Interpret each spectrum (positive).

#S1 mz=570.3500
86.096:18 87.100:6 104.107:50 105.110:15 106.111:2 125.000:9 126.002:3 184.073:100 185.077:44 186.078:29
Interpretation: Low-mass fragments fit 104.107 C5H14NO+, 86.096 C5H12N+. Commonly read as 104.107 (choline), though other structures fit. Formula: undetermined. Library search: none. Observed at 17.9 min.

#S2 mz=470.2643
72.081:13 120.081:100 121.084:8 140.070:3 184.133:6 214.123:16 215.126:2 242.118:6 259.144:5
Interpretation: Best ion formula, uncertain: C26H36N3O5+. Observed at 18.1 min.
Peak formulas, by exact mass: 72.081 C4H10N+; 120.081 C8H10N+; 184.133 C10H18NO2+; 214.123 C14H16NO+; 242.118 C15H16NO2+; 259.144 C15H19N2O2+

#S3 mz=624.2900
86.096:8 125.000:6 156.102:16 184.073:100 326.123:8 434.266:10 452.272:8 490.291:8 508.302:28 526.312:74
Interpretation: Low-mass fragments fit 156.102 C8H14NO2+, 86.096 C5H12N+. Formula: undetermined. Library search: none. Observed at 18.1 min.

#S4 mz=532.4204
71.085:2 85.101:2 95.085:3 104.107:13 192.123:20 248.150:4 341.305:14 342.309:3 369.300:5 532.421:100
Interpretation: Best ion formula, uncertain: C29H58NO7+. The call may need more than this one scan. Observed at 18.4 min.
Peak formulas, by exact mass: 71.085 C5H11+; 85.101 C6H13+; 95.085 C7H11+; 192.123 C8H18NO4+; 248.150 C11H22NO5+; 341.305 C21H41O3+; 369.300 C22H41O4+; 532.421 C29H58NO7+ (precursor)

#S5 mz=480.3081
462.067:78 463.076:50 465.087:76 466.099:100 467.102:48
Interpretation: The ion is C23H47NO7P+. This scan alone may not settle the call. Observed at 18.4 min.

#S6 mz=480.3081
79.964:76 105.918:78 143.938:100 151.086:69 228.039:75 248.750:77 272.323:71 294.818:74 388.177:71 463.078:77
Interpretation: The ion is C23H47NO7P+. This scan alone may not settle the call. Observed at 18.4 min.

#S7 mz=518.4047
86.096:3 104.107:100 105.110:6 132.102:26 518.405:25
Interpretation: Tentatively LDGCC 18:0, CCCCCCCCCCCCCCCCCC(=O)OCC(O)COC(OCC[N+](C)(C)C)C(=O)[O-] or a related isomer (C28H55NO7, [M+H]+). Observed at 18.6 min.
Possible structures for C28H55NO7 [M+H]+ (probability): LDGCC 18:0, CCCCCCCCCCCCCCCCCC(=O)OCC(O)COC(OCC[N+](C)(C)C)C(=O)[O-], p=63%; not listed, p=37%
Peak formulas, by exact mass: 104.107 C5H14NO+; 132.102 C6H14NO2+; 518.405 C28H56NO7+ (precursor)

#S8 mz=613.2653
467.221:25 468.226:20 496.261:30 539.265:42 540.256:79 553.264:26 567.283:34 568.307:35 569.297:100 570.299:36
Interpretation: Best ion formula, uncertain: C34H37N4O7+. This scan alone may not settle the call. Observed at 18.8 min.

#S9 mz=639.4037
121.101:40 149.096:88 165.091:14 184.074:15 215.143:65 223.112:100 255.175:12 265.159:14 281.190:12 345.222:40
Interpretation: Best ion formula, uncertain: C42H55O5+. Observed at 18.9 min.
Peak formulas, by exact mass: 121.101 C9H13+; 149.096 C10H13O+; 165.091 C10H13O2+; 184.074 C9H12O4+•; 215.143 C15H19O+; 223.112 C16H15O+; 255.175 C18H23O+; 265.159 C19H21O+; 281.190 C20H25O+; 345.222 C25H29O+

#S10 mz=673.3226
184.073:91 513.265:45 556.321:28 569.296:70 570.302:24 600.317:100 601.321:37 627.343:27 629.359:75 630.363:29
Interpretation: Formula: undetermined. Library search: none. Observed at 19.4 min.

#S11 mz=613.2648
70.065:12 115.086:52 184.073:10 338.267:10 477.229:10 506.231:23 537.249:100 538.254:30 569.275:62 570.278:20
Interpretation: Best ion formula, uncertain: C34H37N4O7+. Observed at 19.5 min.
Peak formulas, by exact mass: 70.065 C4H8N+; 115.086 C5H11N2O+; 477.229 C30H29N4O2+; 537.249 C32H33N4O4+ (C2H4O3 lost); 569.275 C33H37N4O5+ (CO2 lost)

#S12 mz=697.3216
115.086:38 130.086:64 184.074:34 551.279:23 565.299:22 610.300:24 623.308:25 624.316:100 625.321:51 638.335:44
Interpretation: Low-mass fragments fit 130.086 C6H12NO2+, 115.086 C5H11N2O+. Formula: undetermined. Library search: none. Observed at 19.5 min.

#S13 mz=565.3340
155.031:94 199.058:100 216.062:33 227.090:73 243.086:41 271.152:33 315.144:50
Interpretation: C29H50NaO9+; most likely C29H50O9 as [M+Na]+. No structure assigned. This scan alone may not settle the call. Observed at 19.7 min.
Peak formulas, by exact mass: 155.031 C5H8NaO4+; 199.058 C7H12NaO5+; 243.086 C11H15O6+; 271.152 C12H24NaO5+; 315.144 C15H23O7+

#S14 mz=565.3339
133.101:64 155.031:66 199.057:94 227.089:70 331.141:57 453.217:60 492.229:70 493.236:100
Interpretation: C29H50NaO9+; most likely C29H50O9 as [M+Na]+. No structure assigned. This ion alone may not settle the call. Observed at 19.7 min.
Peak formulas, by exact mass: 133.101 C10H13+; 155.031 C5H8NaO4+; 199.057 C7H12NaO5+; 227.089 C9H16NaO5+

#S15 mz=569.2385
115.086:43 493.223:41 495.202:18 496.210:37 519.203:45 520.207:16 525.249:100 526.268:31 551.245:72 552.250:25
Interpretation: C32H33N4O6+; most likely C32H32N4O6 as [M+H]+. No structure assigned. Class: Tetrapyrroles and derivatives. Observed at 19.7 min.
Peak formulas, by exact mass: 115.086 C5H11N2O+; 493.223 C30H29N4O3+ (C2H4O3 lost); 495.202 C29H27N4O4+ (C3H6O2 lost); 496.210 C29H28N4O4+•; 519.203 C31H27N4O4+ (CH6O2 lost); 525.249 C31H33N4O4+ (CO2 lost)

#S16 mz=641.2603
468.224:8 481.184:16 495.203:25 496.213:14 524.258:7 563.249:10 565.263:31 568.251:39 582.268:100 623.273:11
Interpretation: Best ion formula, uncertain: C35H37N4O8+. This scan alone may not settle the call. Observed at 20.2 min.

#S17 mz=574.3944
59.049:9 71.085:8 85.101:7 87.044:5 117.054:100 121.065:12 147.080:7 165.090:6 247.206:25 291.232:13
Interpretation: Tentatively CCCCCCCCCc1ccc(OCCOCCOCCOCCOCCOCCOCC(=O)OC)cc1 or a related isomer (C30H52O9, [M+NH4]+). Observed at 20.2 min.
Possible structures for C30H52O9 [M+NH4]+ (probability): CCCCCCCCCc1ccc(OCCOCCOCCOCCOCCOCCOCC(=O)OC)cc1, p=41%; CCCCCCCCCc1ccc(OCCOCCOCCOCCOCCOCCOCCC(=O)O)cc1, p=19%; not listed, p=40%
Peak formulas, by exact mass: 59.049 C3H7O+; 71.085 C5H11+; 85.101 C6H13+; 87.044 C4H7O2+; 117.054 C5H9O3+; 121.065 C8H9O+; 147.080 C10H11O+; 165.090 C10H13O2+; 247.206 C17H27O+; 291.232 C19H31O2+

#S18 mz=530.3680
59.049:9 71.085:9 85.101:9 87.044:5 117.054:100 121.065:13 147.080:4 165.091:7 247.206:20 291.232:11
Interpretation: Tentatively CCCCCCCCCc1ccc(OCCOCCOCCOCCOCCOCC(=O)OC)cc1 or a related isomer (C28H48O8, [M+NH4]+). Observed at 20.3 min.
Possible structures for C28H48O8 [M+NH4]+ (probability): CCCCCCCCCc1ccc(OCCOCCOCCOCCOCCOCC(=O)OC)cc1, p=27%; CCCCCCC(C)(C)c1ccc(OCCOCCOCCOCCOCCOCC(=O)OC)cc1 (in silico), p=9%; not listed, p=64%
Peak formulas, by exact mass: 59.049 C3H7O+; 71.085 C5H11+; 85.101 C6H13+; 87.044 C4H7O2+; 117.054 C5H9O3+; 121.065 C8H9O+; 147.080 C10H11O+; 165.091 C10H13O2+; 247.206 C17H27O+; 291.232 C19H31O2+

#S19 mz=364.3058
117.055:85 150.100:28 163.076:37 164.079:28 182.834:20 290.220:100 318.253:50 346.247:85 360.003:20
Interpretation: Best ion formula, uncertain: C19H42NO5+. This scan alone may not settle the call. Observed at 20.4 min.

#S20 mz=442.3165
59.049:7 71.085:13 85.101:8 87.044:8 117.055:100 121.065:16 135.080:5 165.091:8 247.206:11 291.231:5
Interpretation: Tentatively CCCCCCCCCc1ccc(OCCOCCOCCOCC(=O)OC)cc1 or a related isomer (C24H40O6, [M+NH4]+). Observed at 20.4 min.
Possible structures for C24H40O6 [M+NH4]+ (probability): CCCCCCCCCc1ccc(OCCOCCOCCOCC(=O)OC)cc1, p=43%; CCCCCCC(C)(C)c1ccc(OCCOCCOCCOCC(=O)OC)cc1 (in silico), p=4%; not listed, p=53%
Peak formulas, by exact mass: 59.049 C3H7O+; 71.085 C5H11+; 85.101 C6H13+; 87.044 C4H7O2+; 117.055 C5H9O3+; 121.065 C8H9O+; 135.080 C9H11O+; 165.091 C10H13O2+; 247.206 C17H27O+; 291.231 C19H31O2+

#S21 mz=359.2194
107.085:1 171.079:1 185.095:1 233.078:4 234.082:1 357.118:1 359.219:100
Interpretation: C20H32NaO4+; most likely C20H32O4 as [M+Na]+. No structure assigned. Observed at 20.5 min.
Peak formulas, by exact mass: 107.085 C8H11+; 171.079 C10H12NaO+; 185.095 C11H14NaO+; 233.078 C11H14NaO4+; 359.219 C20H32NaO4+ (precursor)

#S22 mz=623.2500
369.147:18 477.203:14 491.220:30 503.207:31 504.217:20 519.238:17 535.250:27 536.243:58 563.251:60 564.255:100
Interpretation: Formula candidates: C30H38F3N4O5S+ (97% of fragment height). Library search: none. Observed at 20.7 min.

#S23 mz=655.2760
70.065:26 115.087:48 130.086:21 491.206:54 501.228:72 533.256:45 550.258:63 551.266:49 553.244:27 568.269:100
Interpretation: Best ion formula, uncertain: C36H39N4O8+. Observed at 20.9 min.
Peak formulas, by exact mass: 70.065 C4H8N+; 115.087 C5H11N2O+; 130.086 C6H12NO2+; 491.206 C29H31O7+; 550.258 C35H36NO5+; 551.266 C33H35N4O4+; 553.244 C32H33N4O5+; 568.269 C35H38NO6+ (CHN3O2 lost)

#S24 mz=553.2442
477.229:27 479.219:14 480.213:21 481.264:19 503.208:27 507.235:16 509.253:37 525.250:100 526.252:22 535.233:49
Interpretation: C32H33N4O5+; most likely C32H32N4O5 as [M+H]+. No structure assigned. Observed at 20.9 min.
Peak formulas, by exact mass: 477.229 C30H29N4O2+ (C2H4O3 lost); 479.219 C30H29N3O3+•; 503.208 C31H27N4O3+ (CH6O2 lost); 509.253 C31H33N4O3+ (CO2 lost); 525.250 C31H33N4O4+ (CO lost); 535.233 C32H31N4O4+ (H2O lost)

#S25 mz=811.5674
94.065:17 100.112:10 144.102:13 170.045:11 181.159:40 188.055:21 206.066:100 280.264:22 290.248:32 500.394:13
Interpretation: Low-mass fragments fit 170.045 C7H8NO4+, 144.102 C7H14NO2+, 100.112 C6H14N+, 94.065 C6H8N+. Formula: undetermined. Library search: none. Observed at 21.0 min.

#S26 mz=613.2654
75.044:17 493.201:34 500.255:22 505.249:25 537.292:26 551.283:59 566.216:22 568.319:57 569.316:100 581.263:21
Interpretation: Best ion formula, uncertain: C34H37N4O7+. This scan alone may not settle the call. Observed at 21.1 min.

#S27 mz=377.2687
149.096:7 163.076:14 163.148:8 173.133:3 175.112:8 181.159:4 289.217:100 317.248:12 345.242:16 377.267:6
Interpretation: C23H37O4+; most likely C23H36O4 as [M+H]+. No structure assigned. Observed at 21.2 min.
Peak formulas, by exact mass: 149.096 C10H13O+; 163.076 C10H11O2+; 163.148 C12H19+; 175.112 C12H15O+; 289.217 C19H29O2+ (C4H8O2 lost); 317.248 C21H33O2+ (C2H4O2 lost); 345.242 C22H33O3+ (CH4O lost); 377.267 C23H37O4+ (precursor)

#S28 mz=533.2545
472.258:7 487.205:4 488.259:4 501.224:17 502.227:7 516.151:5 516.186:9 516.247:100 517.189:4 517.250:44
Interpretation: Best ion formula, uncertain: C33H33N4O3+. Observed at 21.3 min.

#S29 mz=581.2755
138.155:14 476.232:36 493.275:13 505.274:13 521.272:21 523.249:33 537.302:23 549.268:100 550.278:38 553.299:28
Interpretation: Best ion formula, uncertain: C34H37N4O5+. This scan alone may not settle the call. Observed at 21.4 min.

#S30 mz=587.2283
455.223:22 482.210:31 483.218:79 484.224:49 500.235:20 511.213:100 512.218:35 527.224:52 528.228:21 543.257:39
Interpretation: Best ion formula, uncertain: C35H31N4O5+. This scan alone may not settle the call. Observed at 21.4 min.
Possible structures for C35H30N4O5 [M+H]+ (probability): C=CC1=C(C)c2cc3[nH]c(c(C=CC(=O)O)c3C)c3c4nc(cc5[nH]c(cc1n2)c(C)c5C=C)C(C)=C4C(=O)C3C(=O)OC, p=27%; not listed, p=73%
Peak formulas, by exact mass: 455.223 C31H27N4+; 484.224 C32H28N4O+•; 500.235 C33H30N3O2+ (C2HNO3 lost); 511.213 C33H27N4O2+ (C2H4O3 lost)

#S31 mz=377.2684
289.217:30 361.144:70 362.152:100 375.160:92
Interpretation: Best ion formula, uncertain: C23H37O4+. This scan alone may not settle the call. Observed at 21.6 min.

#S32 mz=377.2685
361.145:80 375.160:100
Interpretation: Best ion formula, uncertain: C23H37O4+. This scan alone may not settle the call. Observed at 21.6 min.

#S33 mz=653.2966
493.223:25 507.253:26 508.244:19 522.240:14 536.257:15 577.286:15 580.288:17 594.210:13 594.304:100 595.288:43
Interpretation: Best ion formula, uncertain: C37H41N4O7+. This scan alone may not settle the call. Observed at 21.6 min.

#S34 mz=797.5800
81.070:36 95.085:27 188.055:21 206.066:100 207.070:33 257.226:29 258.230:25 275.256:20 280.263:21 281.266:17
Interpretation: Low-mass fragments fit 95.085 C7H11+, 81.070 C6H9+. Formula: undetermined. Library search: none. Observed at 21.8 min.

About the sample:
Source given for the study: environmental samples
Instrument: Q Exactive
Preparation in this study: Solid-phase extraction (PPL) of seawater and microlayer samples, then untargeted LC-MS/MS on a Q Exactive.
Sample: setting: seaspray mesocosm; extract: solid-phase extraction (PPL); material: total organic matter
Title: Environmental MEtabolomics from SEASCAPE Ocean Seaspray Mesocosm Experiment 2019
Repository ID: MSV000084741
